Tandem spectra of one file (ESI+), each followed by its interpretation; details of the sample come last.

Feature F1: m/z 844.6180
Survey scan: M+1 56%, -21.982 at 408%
71.0858 412 C5H11+
76.0906 33
85.1014 324 C6H13+
86.0967 742 C5H12N+
91.9495 107
97.1016 42 C7H13+
99.1173 74 C7H15+
102.8547 32
146.9823 920 C2H5NaO4P+
184.0748 61
219.7938 34
325.2480 39
371.1635 45
429.2742 59
639.5770 190 C43H75O3+
661.5577 999
697.2972 41
785.5474 861 C45H79NaO7P+ loss of C3H9N
844.6178 47 precursor
Call: C48H88NNaO7P+; most likely C48H88NO7P as [M+Na]+. No structure assigned. Confidence 0.82. tR 801 s. Collision energy 27.5.

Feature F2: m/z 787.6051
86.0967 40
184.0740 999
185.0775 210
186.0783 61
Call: The ion is C44H85NO8P+. Class: Glycerophospholipids. The selected precursor is its M+1 isotope peak. Confidence 0.96. The spectrum may be mixed. tR 801 s. Collision energy 27.5.

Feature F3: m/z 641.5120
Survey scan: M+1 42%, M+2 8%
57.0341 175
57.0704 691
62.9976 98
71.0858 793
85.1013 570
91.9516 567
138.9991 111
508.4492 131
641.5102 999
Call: Fragments with one fitting formula: 85.1013 C6H13+, 71.0858 C5H11+, 57.0704 C4H9+, 57.0341 C3H5O+. Candidate ion formulas, none certain: C41H69O5+ (score 0.26, explains 70%). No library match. tR 805 s. Collision energy 27.5.

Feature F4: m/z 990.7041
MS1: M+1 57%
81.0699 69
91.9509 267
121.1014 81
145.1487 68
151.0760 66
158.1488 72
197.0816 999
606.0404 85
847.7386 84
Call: Fragments with one fitting formula: 121.1014 C9H13+, 81.0699 C6H9+. No confident formula. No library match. tR 805 s. Collision energy 27.5.

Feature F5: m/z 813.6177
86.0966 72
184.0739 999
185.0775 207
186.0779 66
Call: [M+H]+ of PC 38:3, C46H86NO8P. The selected precursor is its M+1 isotope peak. Confidence 0.91. The spectrum may be mixed. tR 805 s. Collision energy 27.5.

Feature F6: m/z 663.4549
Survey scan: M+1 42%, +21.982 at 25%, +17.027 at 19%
57.9799 82
66.0323 101
83.9866 86
91.9504 528
95.0860 121 C7H11+
161.1748 109
383.1421 143 C22H24O4P+
439.2047 256 C26H32O4P+
495.2679 999 C30H40O4P+ loss of C12H24
534.1471 106
551.3311 383 C34H48O4P+ loss of C8H16
Call: Likely Tris(2,4-di-tert-butylphenyl)phosphate, CC(C)(C)c1ccc(OP(=O)(Oc2ccc(C(C)(C)C)cc2C(C)(C)C)Oc2ccc(C(C)(C)C)cc2C(C)(C)C)c(C(C)(C)C)c1 or a close isomer (C42H63O4P, [M+H]+). Confidence 0.84. tR 798 s. Collision energy 27.5.
Possible structures for C42H63O4P [M+H]+ (probability): Tris(2,4-di-tert-butylphenyl)phosphate, CC(C)(C)c1ccc(OP(=O)(Oc2ccc(C(C)(C)C)cc2C(C)(C)C)Oc2ccc(C(C)(C)C)cc2C(C)(C)C)c(C(C)(C)C)c1, p=37% | tris(3,5-ditert-butylphenyl) phosphate, CC(C)(C)c1cc(OP(=O)(Oc2cc(C(C)(C)C)cc(C(C)(C)C)c2)Oc2cc(C(C)(C)C)cc(C(C)(C)C)c2)cc(C(C)(C)C)c1, p=4% | none of these, p=59%

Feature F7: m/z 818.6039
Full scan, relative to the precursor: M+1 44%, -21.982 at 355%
57.0705 59 C4H9+
69.0871 51
71.0859 76 C5H11+
85.1016 88 C6H13+
86.0968 160 C5H12N+
91.9489 202
91.9550 103
146.9822 264
184.0739 999 C5H15NO4P+
185.0773 280
186.0788 261
333.6950 71
538.2120 65
621.6768 73
635.5377 148
759.5336 190 C45H76O7P+ loss of C3H9N
Call: C48H85NO7P+; most likely C48H84NO7P as [M+H]+. No structure assigned. Class: Glycerophospholipids. This scan alone may not settle the call. Confidence 0.81. tR 798 s. Collision energy 27.5.

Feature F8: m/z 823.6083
86.0967 44 C5H12N+
184.0741 999
185.0776 123
Call: Likely the lipid SM 40:2;O2 (C45H89N2O6P, [M+K]+). Another ion of the same compound would help confirm this. Confidence 0.86. The spectrum may be mixed. tR 798 s. Collision energy 27.5.

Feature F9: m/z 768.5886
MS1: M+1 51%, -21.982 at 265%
57.0339 62 C3H5O+
57.0706 116 C4H9+
71.0862 79 C5H11+
86.0972 143 C5H12N+
91.9488 227
91.9549 169
143.9925 70
146.9827 134
164.0094 99
184.0738 999 C5H15NO4P+
230.2640 69
393.0742 93
709.5266 95
Call: Tentative composition C44H83NO7P+. Confidence 0.53. tR 798 s. Collision energy 27.5.

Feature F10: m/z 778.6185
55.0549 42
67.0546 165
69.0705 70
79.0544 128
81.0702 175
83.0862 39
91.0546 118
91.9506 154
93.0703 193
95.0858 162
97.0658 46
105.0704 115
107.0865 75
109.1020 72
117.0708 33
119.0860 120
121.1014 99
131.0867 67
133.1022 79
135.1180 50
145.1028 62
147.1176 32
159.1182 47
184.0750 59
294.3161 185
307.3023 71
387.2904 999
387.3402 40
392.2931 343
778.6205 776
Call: Likely the lipid PC 35:0 (C43H86NO8P, [M+H]+). The selected precursor is its M+2 isotope peak. Confidence 0.77. The spectrum may be mixed. tR 805 s. Collision energy 27.5.

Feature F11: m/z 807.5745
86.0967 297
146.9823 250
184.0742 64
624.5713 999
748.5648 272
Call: Likely the lipid PC 38:6 (C46H80NO8P, [M+H]+). The selected precursor is its M+1 isotope peak. Confidence 0.84. The spectrum may be mixed. tR 798 s. Collision energy 27.5.

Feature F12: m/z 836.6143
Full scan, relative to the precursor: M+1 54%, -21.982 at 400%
86.0967 343 C5H12N+
91.9524 35
95.0860 37
146.9823 999 C2H5NaO4P+
184.0739 665
631.5692 177
653.5494 415
777.5433 99 C43H79NaO8P+ loss of C3H9N
836.6142 40 precursor
Call: C46H88NNaO8P+; most likely C46H88NO8P as [M+Na]+. No structure assigned. Class: Glycerophospholipids. Confidence 0.85. tR 804 s. Collision energy 27.5.

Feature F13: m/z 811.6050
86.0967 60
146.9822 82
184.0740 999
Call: Tentative composition C44H86NNaO8P+. The selected precursor is its M+1 isotope peak. Confidence 0.82. The spectrum may be mixed. tR 801 s. Collision energy 27.5.

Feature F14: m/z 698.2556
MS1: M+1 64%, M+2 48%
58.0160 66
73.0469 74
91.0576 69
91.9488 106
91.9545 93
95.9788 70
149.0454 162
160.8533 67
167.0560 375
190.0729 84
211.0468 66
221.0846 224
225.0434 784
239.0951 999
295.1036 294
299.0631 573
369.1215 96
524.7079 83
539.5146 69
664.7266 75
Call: Likely siloxane background ion. Confidence 0.95. tR 802 s. Collision energy 27.5.

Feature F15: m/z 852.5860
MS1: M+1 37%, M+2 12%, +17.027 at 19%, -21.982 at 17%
86.0967 151 C5H12N+
91.9517 180
120.0618 51
146.9832 111
162.9564 192 C2H5KO4P+
165.0336 46
184.0739 999
254.0992 48
308.1075 45
562.1979 50
684.1135 53
Call: Likely the lipid PC 38:2 (C46H88NO8P, [M+K]+). Another ion of the same compound would help confirm this. Confidence 0.82. tR 798 s. Collision energy 27.5.

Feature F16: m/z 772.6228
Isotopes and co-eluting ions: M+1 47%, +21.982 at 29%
184.0739 999 C5H15NO4P+
Call: C44H87NO7P+; most likely C44H86NO7P as [M+H]+. No structure assigned. Class: Glycerophospholipids. Confidence 0.83. tR 804 s. Collision energy 27.5.

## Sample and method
Source: Mus musculus
Mass spectrometer: Thermo Q Exactive Orbitrap
Study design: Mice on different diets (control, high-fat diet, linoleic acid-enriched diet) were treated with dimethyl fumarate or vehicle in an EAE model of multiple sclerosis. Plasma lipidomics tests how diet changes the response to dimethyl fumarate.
Material: blood plasma
Medium: high-fat diet
Treatment: vehicle
Run details: chromatography: Reversed phase; Thermo Acclaim C30 (150 x 2.1mm,3um)
Project: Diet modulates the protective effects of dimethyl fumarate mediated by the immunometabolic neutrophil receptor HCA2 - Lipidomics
